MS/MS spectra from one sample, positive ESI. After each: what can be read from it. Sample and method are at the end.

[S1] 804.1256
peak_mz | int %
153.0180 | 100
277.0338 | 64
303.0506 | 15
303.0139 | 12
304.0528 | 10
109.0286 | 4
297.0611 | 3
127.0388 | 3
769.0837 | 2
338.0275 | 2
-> [M+NH4]+ of C34H26O22; a weak lead is O=C(OC1OC2COC(=O)c3cc(O)c(O)c(O)c3-c3c(cc(O)c(O)c3O)C(=O)OC(C2O)C1OC(=O)c1cc(O)c(O)c(O)c1)c1cc(O)c(O)c(O)c1 or something close to it. Class: Tannins. Confidence 0.52. RT = 245 s.
Peak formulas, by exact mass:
- 153.0180: C7H5O4+
- 277.0338: C13H9O7+
- 303.0506: C15H11O7+

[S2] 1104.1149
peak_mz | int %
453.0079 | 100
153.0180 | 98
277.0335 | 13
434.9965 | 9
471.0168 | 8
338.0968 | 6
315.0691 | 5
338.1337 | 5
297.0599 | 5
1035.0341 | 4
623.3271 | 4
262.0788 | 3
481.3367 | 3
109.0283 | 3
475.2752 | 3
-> [M+NH4]+ of C48H30O30; a weak lead is O=C(OC1C(OC(=O)c2cc(O)c(O)c(O)c2Oc2cc3c(=O)oc4c(O)c(O)cc5c(=O)oc(c2O)c3c45)C(O)OC2COC(=O)c3cc(O)c(O)c(O)c3-c3c(cc(O)c(O)c3O)C(=O)OC21)c1cc(O)c(O)c(O)c1 or something close to it. Class: Tannins. Confidence 0.52. RT = 246 s.
Peak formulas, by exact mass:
- 153.0180: C7H5O4+
- 277.0335: C13H9O7+
- 297.0599: C13H13O8+

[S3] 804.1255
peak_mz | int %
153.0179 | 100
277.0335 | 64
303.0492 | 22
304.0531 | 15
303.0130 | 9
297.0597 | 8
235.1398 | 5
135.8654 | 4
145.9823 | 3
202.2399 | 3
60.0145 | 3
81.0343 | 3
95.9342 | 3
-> [M+NH4]+ of C34H26O22; a weak lead is O=C(OC1OC2COC(=O)c3cc(O)c(O)c(O)c3-c3c(cc(O)c(O)c3O)C(=O)OC(C2O)C1OC(=O)c1cc(O)c(O)c(O)c1)c1cc(O)c(O)c(O)c1 or something close to it. Class: Tannins. Confidence 0.52. RT = 246 s.
Peak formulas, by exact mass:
- 153.0179: C7H5O4+
- 277.0335: C13H9O7+
- 297.0597: C13H13O8+
- 303.0492: C15H11O7+

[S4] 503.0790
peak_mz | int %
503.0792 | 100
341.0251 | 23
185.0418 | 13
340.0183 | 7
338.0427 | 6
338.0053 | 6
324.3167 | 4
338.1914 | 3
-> Composition C21H20NaO13+; not identified further. Confidence 0.97. RT = 255 s.
Peak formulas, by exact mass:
- 185.0418: C6H10NaO5+
- 338.0427: C18H10O7+•
- 340.0183: C15H9NaO8+•
- 503.0792: precursor

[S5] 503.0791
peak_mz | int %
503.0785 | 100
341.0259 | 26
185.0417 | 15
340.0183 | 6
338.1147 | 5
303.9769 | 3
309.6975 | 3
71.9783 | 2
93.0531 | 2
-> [M+Na]+ of C21H20O13; a weak lead is Myricetin-3-O-galactoside, O=c1c(OC2OC(CO)C(O)C(O)C2O)c(-c2cc(O)c(O)c(O)c2)oc2cc(O)cc(O)c12 or something close to it. Class: Flavonoids. Confidence 0.63. RT = 256 s.
Candidates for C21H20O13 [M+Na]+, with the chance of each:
- Myricetin-3-O-galactoside, O=c1c(OC2OC(CO)C(O)C(O)C2O)c(-c2cc(O)c(O)c(O)c2)oc2cc(O)cc(O)c12 (63%)
- none of these (37%)
Peak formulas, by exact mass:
- 185.0417: C6H10NaO5+
- 340.0183: C15H9NaO8+•
- 341.0259: C15H10NaO8+ (C6H10O5 lost)
- 503.0785: precursor

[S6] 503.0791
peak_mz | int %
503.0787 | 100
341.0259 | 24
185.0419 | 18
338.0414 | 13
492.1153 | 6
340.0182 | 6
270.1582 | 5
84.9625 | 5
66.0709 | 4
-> [M+Na]+ of C21H20O13; a weak lead is Myricetin-3-O-galactoside, O=c1c(OC2OC(CO)C(O)C(O)C2O)c(-c2cc(O)c(O)c(O)c2)oc2cc(O)cc(O)c12 or something close to it. Confidence 0.64. RT = 257 s.
Candidates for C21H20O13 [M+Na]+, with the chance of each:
- Myricetin-3-O-galactoside, O=c1c(OC2OC(CO)C(O)C(O)C2O)c(-c2cc(O)c(O)c(O)c2)oc2cc(O)cc(O)c12 (16%)
- none of these (84%)
Peak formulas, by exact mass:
- 185.0419: C6H10NaO5+
- 340.0182: C15H9NaO8+•
- 341.0259: C15H10NaO8+ (C6H10O5 lost)
- 503.0787: precursor

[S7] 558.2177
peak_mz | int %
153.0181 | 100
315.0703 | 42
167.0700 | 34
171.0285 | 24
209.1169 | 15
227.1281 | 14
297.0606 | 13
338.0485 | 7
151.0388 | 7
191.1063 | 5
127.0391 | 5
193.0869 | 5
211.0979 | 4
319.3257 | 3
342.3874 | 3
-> [M+NH4]+ of C25H32O13; a weak lead is CC(C=CCC1C(=O)CCC1CC(=O)O)OC1OC(COC(=O)c2cc(O)c(O)c(O)c2)C(O)C(O)C1O or something close to it. Class: Fatty Acyls. Confidence 0.51. RT = 260 s.
Candidates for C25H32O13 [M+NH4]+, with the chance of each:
- O=C(O)CC1CCC(=O)C1CC=CCCOC1OC(COC(=O)c2cc(O)c(O)c(O)c2)C(O)C(O)C1O (16%)
- CC(C=CCC1C(=O)CCC1CC(=O)O)OC1OC(COC(=O)c2cc(O)c(O)c(O)c2)C(O)C(O)C1O (4%)
- none of these (80%)
Peak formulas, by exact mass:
- 127.0391: C6H7O3+
- 151.0388: C8H7O3+
- 153.0181: C7H5O4+
- 167.0700: C9H11O3+
- 171.0285: C7H7O5+
- 191.1063: C12H15O2+
- 193.0869: C11H13O3+
- 209.1169: C12H17O3+
- 227.1281: C12H19O4+
- 297.0606: C13H13O8+
- 315.0703: C13H15O9+

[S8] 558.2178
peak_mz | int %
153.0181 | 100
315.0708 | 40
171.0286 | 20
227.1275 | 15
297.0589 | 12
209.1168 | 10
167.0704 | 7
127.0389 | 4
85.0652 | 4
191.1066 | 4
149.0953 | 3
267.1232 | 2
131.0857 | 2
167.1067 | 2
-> [M+NH4]+ of C25H32O13; a weak lead is CC(C=CCC1C(=O)CCC1CC(=O)O)OC1OC(COC(=O)c2cc(O)c(O)c(O)c2)C(O)C(O)C1O or something close to it. Class: Fatty Acyls. Confidence 0.51. RT = 261 s.
Candidates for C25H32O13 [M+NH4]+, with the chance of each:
- O=C(O)CC1CCC(=O)C1CC=CCCOC1OC(COC(=O)c2cc(O)c(O)c(O)c2)C(O)C(O)C1O (16%)
- CC(C=CCC1C(=O)CCC1CC(=O)O)OC1OC(COC(=O)c2cc(O)c(O)c(O)c2)C(O)C(O)C1O (4%)
- none of these (80%)
Peak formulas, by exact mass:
- 85.0652: C5H9O+
- 127.0389: C6H7O3+
- 153.0181: C7H5O4+
- 167.0704: C9H11O3+
- 171.0286: C7H7O5+
- 209.1168: C12H17O3+
- 227.1275: C12H19O4+
- 315.0708: C13H15O9+

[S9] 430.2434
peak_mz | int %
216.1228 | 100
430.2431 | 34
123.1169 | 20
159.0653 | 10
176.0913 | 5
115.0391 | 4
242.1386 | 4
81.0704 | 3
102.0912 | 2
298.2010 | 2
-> [M+H]+ of C21H35NO8, probably COC(=O)CCC(=O)OCCN1C(C)(C)CC(OC(=O)CCC(=O)OC)CC1(C)C. Class: Carboxylic acids and derivatives. Confidence 0.77. RT = 273 s.
Candidates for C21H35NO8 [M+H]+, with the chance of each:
- COC(=O)CCC(=O)OCCN1C(C)(C)CC(OC(=O)CCC(=O)OC)CC1(C)C (77%)
- none of these (23%)
Peak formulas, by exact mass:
- 115.0391: C5H7O3+ (*C(=O)CCC(=O)OC)
- 123.1169: C9H15+
- 159.0653: C7H11O4+ (*CCOC(=O)CCC(=O)OC)
- 176.0913: C7H14NO4+
- 216.1228: C10H18NO4+
- 430.2431: precursor

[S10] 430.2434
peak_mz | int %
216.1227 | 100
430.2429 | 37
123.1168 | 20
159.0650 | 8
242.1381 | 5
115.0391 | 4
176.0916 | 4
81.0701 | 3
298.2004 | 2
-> [M+H]+ of C21H35NO8, probably COC(=O)CCC(=O)OCCN1C(C)(C)CC(OC(=O)CCC(=O)OC)CC1(C)C. Class: Carboxylic acids and derivatives. Confidence 0.77. RT = 274 s.
Candidates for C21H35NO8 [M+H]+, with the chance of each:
- COC(=O)CCC(=O)OCCN1C(C)(C)CC(OC(=O)CCC(=O)OC)CC1(C)C (77%)
- none of these (23%)
Peak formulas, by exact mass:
- 115.0391: C5H7O3+ (*C(=O)CCC(=O)OC)
- 123.1168: C9H15+
- 159.0650: C7H11O4+ (*CCOC(=O)CCC(=O)OC)
- 216.1227: C10H18NO4+
- 242.1381: C12H20NO4+ (C9H16O4 lost)
- 430.2429: precursor

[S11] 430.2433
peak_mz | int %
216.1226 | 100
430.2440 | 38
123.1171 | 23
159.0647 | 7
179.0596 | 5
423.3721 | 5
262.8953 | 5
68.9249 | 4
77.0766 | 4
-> [M+H]+ of C21H35NO8, probably COC(=O)CCC(=O)OCCN1C(C)(C)CC(OC(=O)CCC(=O)OC)CC1(C)C. Confidence 0.74. RT = 275 s.
Candidates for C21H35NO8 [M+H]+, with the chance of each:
- COC(=O)CCC(=O)OCCN1C(C)(C)CC(OC(=O)CCC(=O)OC)CC1(C)C (74%)
- none of these (26%)
Peak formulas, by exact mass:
- 123.1171: C9H15+
- 159.0647: C7H11O4+ (*CCOC(=O)CCC(=O)OC)
- 216.1226: C10H18NO4+
- 430.2440: precursor

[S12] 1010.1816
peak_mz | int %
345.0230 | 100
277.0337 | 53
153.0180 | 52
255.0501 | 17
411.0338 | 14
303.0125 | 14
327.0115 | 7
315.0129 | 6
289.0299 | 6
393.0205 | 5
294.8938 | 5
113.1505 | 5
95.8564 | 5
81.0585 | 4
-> Best ion formula, uncertain: C45H40NO26+. Another ion of the same compound would help confirm this. Confidence 0.52. RT = 284 s.
Peak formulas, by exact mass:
- 153.0180: C7H5O4+
- 255.0501: C11H11O7+
- 277.0337: C13H9O7+
- 345.0230: C16H9O9+
- 411.0338: C20H11O10+

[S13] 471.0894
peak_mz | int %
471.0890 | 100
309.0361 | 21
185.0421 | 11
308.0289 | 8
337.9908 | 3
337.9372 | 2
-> Likely Kaempferol-3-O-glucoside, O=c1c(OC2OC(CO)C(O)C(O)C2O)c(-c2ccc(O)cc2)oc2cc(O)cc(O)c12 or a close isomer (C21H20O11, [M+Na]+). Class: Flavonoids. Confidence 0.81. RT = 288 s.
Candidates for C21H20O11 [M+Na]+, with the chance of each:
- Kaempferol-3-O-glucoside, O=c1c(OC2OC(CO)C(O)C(O)C2O)c(-c2ccc(O)cc2)oc2cc(O)cc(O)c12 (81%)
- kaempferol 3-O-glucofuranoside, O=c1c(OC2OC(C(O)CO)C(O)C2O)c(-c2ccc(O)cc2)oc2cc(O)cc(O)c12 (4%)
- none of these (15%)
Peak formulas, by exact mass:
- 185.0421: C6H10NaO5+
- 308.0289: C15H9NaO6+•
- 309.0361: C15H10NaO6+ (C6H10O5 lost)
- 471.0890: precursor

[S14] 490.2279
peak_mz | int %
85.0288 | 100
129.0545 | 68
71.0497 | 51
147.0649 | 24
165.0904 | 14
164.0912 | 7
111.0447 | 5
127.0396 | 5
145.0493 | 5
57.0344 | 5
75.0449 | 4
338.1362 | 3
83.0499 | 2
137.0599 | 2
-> [M+NH4]+ of C22H32O11; a weak lead is Eugenol rutinoside, C=CCc1ccc(OC2OC(COC3OC(C)C(O)C(O)C3O)C(O)C(O)C2O)c(OC)c1 or something close to it. Confidence 0.52. RT = 288 s.
Candidates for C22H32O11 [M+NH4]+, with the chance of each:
- Eugenol rutinoside, C=CCc1ccc(OC2OC(COC3OC(C)C(O)C(O)C3O)C(O)C(O)C2O)c(OC)c1 (35%)
- none of these (65%)
Peak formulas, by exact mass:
- 57.0344: C3H5O+
- 71.0497: C4H7O+
- 75.0449: C3H7O2+
- 85.0288: C4H5O2+
- 111.0447: C6H7O2+
- 127.0396: C6H7O3+
- 129.0545: C6H9O3+
- 145.0493: C6H9O4+
- 147.0649: C6H11O4+
- 164.0912: C6H14NO4+
- 165.0904: C10H13O2+

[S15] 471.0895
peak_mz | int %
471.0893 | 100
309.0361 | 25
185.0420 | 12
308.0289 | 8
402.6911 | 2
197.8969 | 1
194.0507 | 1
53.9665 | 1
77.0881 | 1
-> Likely Kaempferol-3-O-glucoside, O=c1c(OC2OC(CO)C(O)C(O)C2O)c(-c2ccc(O)cc2)oc2cc(O)cc(O)c12 or a close isomer (C21H20O11, [M+Na]+). Class: Flavonoids. Confidence 0.81. RT = 288 s.
Candidates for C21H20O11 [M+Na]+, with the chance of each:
- Kaempferol-3-O-glucoside, O=c1c(OC2OC(CO)C(O)C(O)C2O)c(-c2ccc(O)cc2)oc2cc(O)cc(O)c12 (81%)
- kaempferol 3-O-glucofuranoside, O=c1c(OC2OC(C(O)CO)C(O)C2O)c(-c2ccc(O)cc2)oc2cc(O)cc(O)c12 (4%)
- none of these (15%)
Peak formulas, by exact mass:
- 185.0420: C6H10NaO5+
- 308.0289: C15H9NaO6+•
- 309.0361: C15H10NaO6+ (C6H10O5 lost)
- 471.0893: precursor

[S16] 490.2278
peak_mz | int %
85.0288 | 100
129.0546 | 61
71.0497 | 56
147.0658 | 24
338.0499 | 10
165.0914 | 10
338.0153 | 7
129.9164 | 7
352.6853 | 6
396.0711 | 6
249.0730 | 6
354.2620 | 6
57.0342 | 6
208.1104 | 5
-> [M+NH4]+ of C22H32O11; a weak lead is Eugenol rutinoside, C=CCc1ccc(OC2OC(COC3OC(C)C(O)C(O)C3O)C(O)C(O)C2O)c(OC)c1 or something close to it. Confidence 0.52. RT = 290 s.
Candidates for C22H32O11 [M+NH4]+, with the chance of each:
- Eugenol rutinoside, C=CCc1ccc(OC2OC(COC3OC(C)C(O)C(O)C3O)C(O)C(O)C2O)c(OC)c1 (35%)
- none of these (65%)
Peak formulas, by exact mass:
- 57.0342: C3H5O+
- 71.0497: C4H7O+
- 85.0288: C4H5O2+
- 129.0546: C6H9O3+
- 147.0658: C6H11O4+
- 165.0914: C10H13O2+

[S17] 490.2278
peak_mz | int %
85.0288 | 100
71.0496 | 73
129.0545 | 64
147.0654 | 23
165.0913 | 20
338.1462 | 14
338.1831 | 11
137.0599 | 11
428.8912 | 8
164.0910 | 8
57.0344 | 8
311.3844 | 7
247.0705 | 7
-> [M+NH4]+ of C22H32O11; a weak lead is Eugenol rutinoside, C=CCc1ccc(OC2OC(COC3OC(C)C(O)C(O)C3O)C(O)C(O)C2O)c(OC)c1 or something close to it. Confidence 0.52. RT = 294 s.
Candidates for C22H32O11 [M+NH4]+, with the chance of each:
- Eugenol rutinoside, C=CCc1ccc(OC2OC(COC3OC(C)C(O)C(O)C3O)C(O)C(O)C2O)c(OC)c1 (35%)
- none of these (65%)
Peak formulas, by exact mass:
- 57.0344: C3H5O+
- 71.0496: C4H7O+
- 85.0288: C4H5O2+
- 129.0545: C6H9O3+
- 137.0599: C8H9O2+
- 147.0654: C6H11O4+
- 164.0910: C6H14NO4+
- 165.0913: C10H13O2+
- 338.1462: C13H24NO9+ (C9H12O2 lost)
- 338.1831: C14H28NO8+ (C8H8O3 lost)

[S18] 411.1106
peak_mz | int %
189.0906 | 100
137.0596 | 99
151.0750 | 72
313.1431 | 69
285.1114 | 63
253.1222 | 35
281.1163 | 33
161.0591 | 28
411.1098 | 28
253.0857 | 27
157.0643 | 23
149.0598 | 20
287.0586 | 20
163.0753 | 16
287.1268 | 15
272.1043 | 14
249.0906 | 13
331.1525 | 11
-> Likely formula C19H22O8S ([M+H]+, ion C19H23O8S+). Confidence 0.81. RT = 309 s.
Peak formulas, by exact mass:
- 137.0596: C8H9O2+
- 149.0598: C9H9O2+
- 151.0750: C9H11O2+
- 157.0643: C11H9O+
- 161.0591: C10H9O2+
- 163.0753: C10H11O2+
- 189.0906: C12H13O2+
- 249.0906: C17H13O2+ (C2H10O6S lost)
- 253.0857: C16H13O3+ (C3H10O5S lost)
- 253.1222: C17H17O2+ (C2H6O6S lost)
- 272.1043: C16H16O4+•
- 281.1163: C18H17O3+ (CH6O5S lost)
- 285.1114: C17H17O4+ (C2H6O4S lost)
- 287.0586: C12H15O6S+ (C7H8O2 lost)
- 287.1268: C17H19O4+ (C2H4O4S lost)
- 313.1431: C19H21O4+ (H2O4S lost)
- 411.1098: precursor

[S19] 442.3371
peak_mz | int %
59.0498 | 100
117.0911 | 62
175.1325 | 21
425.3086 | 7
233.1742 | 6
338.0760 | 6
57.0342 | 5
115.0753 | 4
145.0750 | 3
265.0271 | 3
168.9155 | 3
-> [M+NH4]+ of C21H44O8, probably PPG (7), CC(O)COC(C)COC(C)COC(C)COC(C)COC(C)COC(C)CO. Class: Organooxygen compounds. Confidence 0.86. RT = 368 s.
Candidates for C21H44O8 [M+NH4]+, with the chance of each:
- PPG (7), CC(O)COC(C)COC(C)COC(C)COC(C)COC(C)COC(C)CO (86%)
- CC(O)COCC(C)OCC(C)OCC(C)OCC(C)OCC(C)OCC(C)O (3%)
- none of these (11%)
Peak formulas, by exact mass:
- 57.0342: C3H5O+
- 59.0498: C3H7O+
- 115.0753: C6H11O2+
- 117.0911: C6H13O2+
- 175.1325: C9H19O3+
- 233.1742: C12H25O4+

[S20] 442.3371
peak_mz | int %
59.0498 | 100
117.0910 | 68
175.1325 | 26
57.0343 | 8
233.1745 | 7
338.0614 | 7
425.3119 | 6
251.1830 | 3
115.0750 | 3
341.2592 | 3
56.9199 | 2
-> [M+NH4]+ of C21H44O8, probably PPG (7), CC(O)COC(C)COC(C)COC(C)COC(C)COC(C)COC(C)CO. Class: Organooxygen compounds. Confidence 0.86. RT = 369 s.
Candidates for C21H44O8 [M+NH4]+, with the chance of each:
- PPG (7), CC(O)COC(C)COC(C)COC(C)COC(C)COC(C)COC(C)CO (86%)
- CC(O)COCC(C)OCC(C)OCC(C)OCC(C)OCC(C)OCC(C)O (3%)
- none of these (11%)
Peak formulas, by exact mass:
- 57.0343: C3H5O+
- 59.0498: C3H7O+
- 117.0910: C6H13O2+
- 175.1325: C9H19O3+
- 233.1745: C12H25O4+
- 425.3119: C21H45O8+ (NH3 lost)

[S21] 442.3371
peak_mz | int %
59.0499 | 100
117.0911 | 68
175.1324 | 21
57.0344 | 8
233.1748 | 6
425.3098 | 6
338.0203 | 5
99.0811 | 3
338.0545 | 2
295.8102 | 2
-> [M+NH4]+ of C21H44O8, probably PPG (7), CC(O)COC(C)COC(C)COC(C)COC(C)COC(C)COC(C)CO. Class: Organooxygen compounds. Confidence 0.86. RT = 370 s.
Candidates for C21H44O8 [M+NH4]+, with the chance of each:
- PPG (7), CC(O)COC(C)COC(C)COC(C)COC(C)COC(C)COC(C)CO (86%)
- CC(O)COCC(C)OCC(C)OCC(C)OCC(C)OCC(C)OCC(C)O (3%)
- none of these (11%)
Peak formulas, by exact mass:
- 57.0344: C3H5O+
- 59.0499: C3H7O+
- 117.0911: C6H13O2+
- 175.1324: C9H19O3+
- 233.1748: C12H25O4+
- 425.3098: C21H45O8+ (NH3 lost)

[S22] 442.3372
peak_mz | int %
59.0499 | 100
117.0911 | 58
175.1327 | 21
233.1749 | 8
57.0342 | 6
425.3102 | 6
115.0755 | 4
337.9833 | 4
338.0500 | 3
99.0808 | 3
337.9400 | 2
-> [M+NH4]+ of C21H44O8, probably PPG (7), CC(O)COC(C)COC(C)COC(C)COC(C)COC(C)COC(C)CO. Class: Organooxygen compounds. Confidence 0.86. RT = 370 s.
Candidates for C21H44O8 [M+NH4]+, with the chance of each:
- PPG (7), CC(O)COC(C)COC(C)COC(C)COC(C)COC(C)COC(C)CO (86%)
- CC(O)COCC(C)OCC(C)OCC(C)OCC(C)OCC(C)OCC(C)O (3%)
- none of these (11%)
Peak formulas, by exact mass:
- 57.0342: C3H5O+
- 59.0499: C3H7O+
- 117.0911: C6H13O2+
- 175.1327: C9H19O3+
- 233.1749: C12H25O4+
- 425.3102: C21H45O8+ (NH3 lost)

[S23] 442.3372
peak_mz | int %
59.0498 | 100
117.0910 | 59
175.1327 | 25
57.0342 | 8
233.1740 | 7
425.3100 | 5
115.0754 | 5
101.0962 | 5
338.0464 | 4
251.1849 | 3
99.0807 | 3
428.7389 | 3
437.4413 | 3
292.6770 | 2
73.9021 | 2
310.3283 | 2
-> [M+NH4]+ of C21H44O8, probably PPG (7), CC(O)COC(C)COC(C)COC(C)COC(C)COC(C)COC(C)CO. Class: Organooxygen compounds. Confidence 0.86. RT = 371 s.
Candidates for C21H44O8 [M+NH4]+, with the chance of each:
- PPG (7), CC(O)COC(C)COC(C)COC(C)COC(C)COC(C)COC(C)CO (86%)
- CC(O)COCC(C)OCC(C)OCC(C)OCC(C)OCC(C)OCC(C)O (3%)
- none of these (11%)
Peak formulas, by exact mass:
- 57.0342: C3H5O+
- 59.0498: C3H7O+
- 101.0962: C6H13O+
- 115.0754: C6H11O2+
- 117.0910: C6H13O2+
- 175.1327: C9H19O3+
- 233.1740: C12H25O4+
- 425.3100: C21H45O8+ (NH3 lost)

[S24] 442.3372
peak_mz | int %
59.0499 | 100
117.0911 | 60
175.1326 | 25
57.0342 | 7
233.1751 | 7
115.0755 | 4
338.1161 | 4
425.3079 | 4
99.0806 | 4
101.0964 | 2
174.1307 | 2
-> [M+NH4]+ of C21H44O8, probably PPG (7), CC(O)COC(C)COC(C)COC(C)COC(C)COC(C)COC(C)CO. Class: Organooxygen compounds. Confidence 0.86. RT = 371 s.
Candidates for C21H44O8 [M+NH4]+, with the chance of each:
- PPG (7), CC(O)COC(C)COC(C)COC(C)COC(C)COC(C)COC(C)CO (86%)
- CC(O)COCC(C)OCC(C)OCC(C)OCC(C)OCC(C)OCC(C)O (3%)
- none of these (11%)
Peak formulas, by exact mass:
- 57.0342: C3H5O+
- 59.0499: C3H7O+
- 115.0755: C6H11O2+
- 117.0911: C6H13O2+
- 175.1326: C9H19O3+
- 233.1751: C12H25O4+

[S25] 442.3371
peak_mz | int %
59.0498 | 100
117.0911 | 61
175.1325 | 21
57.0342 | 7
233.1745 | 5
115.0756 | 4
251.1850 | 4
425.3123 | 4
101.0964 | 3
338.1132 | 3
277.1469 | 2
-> [M+NH4]+ of C21H44O8, probably PPG (7), CC(O)COC(C)COC(C)COC(C)COC(C)COC(C)COC(C)CO. Class: Organooxygen compounds. Confidence 0.86. RT = 372 s.
Candidates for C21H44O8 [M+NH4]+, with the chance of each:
- PPG (7), CC(O)COC(C)COC(C)COC(C)COC(C)COC(C)COC(C)CO (86%)
- CC(O)COCC(C)OCC(C)OCC(C)OCC(C)OCC(C)OCC(C)O (3%)
- none of these (11%)
Peak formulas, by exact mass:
- 57.0342: C3H5O+
- 59.0498: C3H7O+
- 115.0756: C6H11O2+
- 117.0911: C6H13O2+
- 175.1325: C9H19O3+
- 233.1745: C12H25O4+

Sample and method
Source: Medinilla magnifica
Instrument: Orbitrap Fusion
Study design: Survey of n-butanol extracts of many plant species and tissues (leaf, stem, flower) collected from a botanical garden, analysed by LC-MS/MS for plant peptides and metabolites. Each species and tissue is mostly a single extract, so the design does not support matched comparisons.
Setting: botanical garden, adult live plants
Material: flower
Project: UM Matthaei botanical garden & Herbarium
Tags: Plant peptides
